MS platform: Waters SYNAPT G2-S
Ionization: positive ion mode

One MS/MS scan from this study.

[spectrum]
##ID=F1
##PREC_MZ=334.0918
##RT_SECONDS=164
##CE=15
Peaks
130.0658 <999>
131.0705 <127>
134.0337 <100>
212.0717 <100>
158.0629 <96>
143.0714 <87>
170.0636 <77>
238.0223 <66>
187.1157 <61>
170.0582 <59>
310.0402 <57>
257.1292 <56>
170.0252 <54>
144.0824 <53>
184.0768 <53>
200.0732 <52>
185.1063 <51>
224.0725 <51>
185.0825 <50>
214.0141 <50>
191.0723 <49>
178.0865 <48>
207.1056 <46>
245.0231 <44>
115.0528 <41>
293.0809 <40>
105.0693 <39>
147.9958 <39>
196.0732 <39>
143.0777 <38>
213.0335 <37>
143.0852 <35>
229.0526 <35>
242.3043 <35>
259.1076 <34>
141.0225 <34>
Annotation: Ion formula probably C16H16NO7+. Confidence 0.54.
Peak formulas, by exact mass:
224.0725 C14H10NO2+
212.0717 C13H10NO2+
184.0768 C12H10NO+
178.0865 C10H12NO2+
143.0714 C7H11O3+
130.0658 C9H8N+
